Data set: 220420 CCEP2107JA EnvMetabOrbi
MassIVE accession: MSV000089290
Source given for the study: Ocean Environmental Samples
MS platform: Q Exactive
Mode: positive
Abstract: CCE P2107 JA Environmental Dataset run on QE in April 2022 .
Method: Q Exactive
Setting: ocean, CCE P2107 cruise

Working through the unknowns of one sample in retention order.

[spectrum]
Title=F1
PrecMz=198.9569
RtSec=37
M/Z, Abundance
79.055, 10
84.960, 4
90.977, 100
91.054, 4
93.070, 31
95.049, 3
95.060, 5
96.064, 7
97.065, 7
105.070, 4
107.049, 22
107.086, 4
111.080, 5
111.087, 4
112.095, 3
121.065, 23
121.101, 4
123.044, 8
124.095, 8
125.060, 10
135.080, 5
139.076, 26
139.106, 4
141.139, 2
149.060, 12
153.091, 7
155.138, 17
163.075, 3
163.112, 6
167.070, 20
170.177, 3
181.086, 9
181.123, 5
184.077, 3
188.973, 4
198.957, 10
Not annotated.

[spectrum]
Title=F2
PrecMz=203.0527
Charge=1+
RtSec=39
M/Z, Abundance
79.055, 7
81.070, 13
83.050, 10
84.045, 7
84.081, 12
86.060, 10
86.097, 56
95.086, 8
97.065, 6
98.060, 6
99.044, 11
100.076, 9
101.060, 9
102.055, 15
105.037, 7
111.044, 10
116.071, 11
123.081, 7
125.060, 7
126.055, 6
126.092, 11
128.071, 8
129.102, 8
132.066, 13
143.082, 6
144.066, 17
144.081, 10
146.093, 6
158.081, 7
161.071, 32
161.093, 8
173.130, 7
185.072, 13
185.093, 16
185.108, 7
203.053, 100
Small ions: 126.055 C6H8NO2+, 101.060 C5H9O2+, 98.060 C5H8NO+, 84.045 C4H6NO+, 79.055 C6H7+.

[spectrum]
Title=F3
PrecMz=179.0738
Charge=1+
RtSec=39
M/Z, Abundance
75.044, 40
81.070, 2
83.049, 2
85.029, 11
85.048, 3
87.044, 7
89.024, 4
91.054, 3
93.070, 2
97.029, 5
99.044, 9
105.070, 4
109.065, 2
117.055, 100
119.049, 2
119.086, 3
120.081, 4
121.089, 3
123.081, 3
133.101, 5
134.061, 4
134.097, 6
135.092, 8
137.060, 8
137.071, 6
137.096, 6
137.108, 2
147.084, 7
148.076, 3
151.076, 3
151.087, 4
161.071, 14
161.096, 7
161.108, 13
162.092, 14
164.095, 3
C7H15O3S+; most likely C7H15O3S as [M]+. No structure assigned. Estimated probability 0.83.
Assigned peaks: 75.044: C3H7O2+; 85.029: C4H5O2+ (loss of C3H10OS); 87.044: C4H7O2+ (loss of C3H8OS); 97.029: C5H5O2+ (loss of C2H10OS); 99.044: C5H7O2+ (loss of C2H8OS); 117.055: C5H9O3+ (loss of C2H6S)
Chance of each structure for C7H15O3S [M]+: (4-carboxy-3-hydroxybutyl)-dimethylsulfanium, C[S+](C)CCC(O)CC(=O)O, p=40%; COC(=O)C(O)CC[S+](C)C (in silico), p=3%; other, p=57%

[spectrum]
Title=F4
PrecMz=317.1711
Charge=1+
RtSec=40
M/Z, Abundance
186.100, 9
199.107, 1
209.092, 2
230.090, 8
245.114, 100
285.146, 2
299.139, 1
C14H25N2O6+; most likely C14H24N2O6 as [M+H]+. No structure assigned. Likely class: Carboxylic acids and derivatives. Estimated probability 0.73.
Assigned peaks: 245.114: C10H17N2O5+ (loss of C4H8O)

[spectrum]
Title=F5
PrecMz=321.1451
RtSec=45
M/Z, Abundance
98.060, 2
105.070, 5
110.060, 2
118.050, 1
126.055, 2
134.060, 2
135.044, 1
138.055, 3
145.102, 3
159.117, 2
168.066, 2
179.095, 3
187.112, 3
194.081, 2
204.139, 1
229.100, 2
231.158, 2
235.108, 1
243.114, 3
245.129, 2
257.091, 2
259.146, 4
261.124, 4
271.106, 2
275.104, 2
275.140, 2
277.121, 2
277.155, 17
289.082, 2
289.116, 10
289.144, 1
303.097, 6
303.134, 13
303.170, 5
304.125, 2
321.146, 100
Neutral losses: H2O to 303.134, CO2 to 277.155, CH2O2 to 275.140, C2H4O2 to 261.124. Small ions: 168.066 C8H10NO3+, 159.117 C12H15+, 145.102 C11H13+, 138.055 C7H8NO2+, 126.055 C6H8NO2+, 118.050 C4H8NO3+, 110.060 C6H8NO+, 105.070 C8H9+, 98.060 C5H8NO+.

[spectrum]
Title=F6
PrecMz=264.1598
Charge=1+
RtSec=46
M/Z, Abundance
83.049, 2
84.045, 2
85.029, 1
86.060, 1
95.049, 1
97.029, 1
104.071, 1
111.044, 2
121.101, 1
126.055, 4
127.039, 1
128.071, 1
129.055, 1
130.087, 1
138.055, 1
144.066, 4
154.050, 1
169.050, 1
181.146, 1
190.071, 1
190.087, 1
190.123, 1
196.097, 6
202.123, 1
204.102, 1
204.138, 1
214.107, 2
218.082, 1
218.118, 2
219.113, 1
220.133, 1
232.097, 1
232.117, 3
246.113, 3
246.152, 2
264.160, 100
Ion formula probably C15H22NO3+. Estimated probability 0.88.
Assigned peaks: 83.049: C5H7O+; 84.045: C4H6NO+; 85.029: C4H5O2+; 86.060: C4H8NO+; 95.049: C6H7O+; 97.029: C5H5O2+; 104.071: C4H10NO2+; 111.044: C6H7O2+; 121.101: C9H13+; 126.055: C6H8NO2+; 127.039: C6H7O3+; 128.071: C6H10NO2+; 129.055: C6H9O3+; 130.087: C6H12NO2+; 138.055: C7H8NO2+; 144.066: C6H10NO3+; 154.050: C7H8NO3+; 190.087: C11H12NO2+ (loss of C4H10O); 190.123: C12H16NO+ (loss of C3H6O2); 196.097: C10H14NO3+ (loss of C5H8); 202.123: C13H16NO+ (loss of C2H6O2); 204.102: C12H14NO2+ (loss of C3H8O); 204.138: C13H18NO+ (loss of C2H4O2); 218.118: C13H16NO2+ (loss of C2H6O); 220.133: C13H18NO2+ (loss of C2H4O); 264.160: precursor

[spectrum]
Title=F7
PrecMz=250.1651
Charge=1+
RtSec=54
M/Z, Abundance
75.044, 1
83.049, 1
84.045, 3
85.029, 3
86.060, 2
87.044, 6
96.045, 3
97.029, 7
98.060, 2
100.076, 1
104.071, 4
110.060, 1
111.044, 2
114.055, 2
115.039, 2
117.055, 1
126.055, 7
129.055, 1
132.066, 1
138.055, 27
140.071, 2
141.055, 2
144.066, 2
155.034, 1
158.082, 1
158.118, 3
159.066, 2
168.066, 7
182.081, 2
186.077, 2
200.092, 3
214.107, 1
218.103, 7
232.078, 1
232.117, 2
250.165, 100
Small ions: 158.118 C8H16NO2+, 104.071 C4H10NO2+, 87.044 C4H7O2+, 86.060 C4H8NO+.

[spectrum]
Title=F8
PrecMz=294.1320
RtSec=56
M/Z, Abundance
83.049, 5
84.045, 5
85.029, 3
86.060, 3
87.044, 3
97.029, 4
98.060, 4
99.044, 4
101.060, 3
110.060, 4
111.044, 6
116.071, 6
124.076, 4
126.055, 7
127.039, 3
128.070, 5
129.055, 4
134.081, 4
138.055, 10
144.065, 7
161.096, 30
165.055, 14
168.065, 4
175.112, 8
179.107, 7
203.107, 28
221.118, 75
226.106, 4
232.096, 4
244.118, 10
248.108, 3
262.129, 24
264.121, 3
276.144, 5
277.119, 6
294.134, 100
Small ions: 144.065 C6H10NO3+, 138.055 C7H8NO2+, 134.081 C5H12NO3+, 128.070 C6H10NO2+, 126.055 C6H8NO2+, 124.076 C7H10NO+, 116.071 C5H10NO2+, 111.044 C6H7O2+, 110.060 C6H8NO+, 99.044 C5H7O2+, 84.045 C4H6NO+, 83.049 C5H7O+.
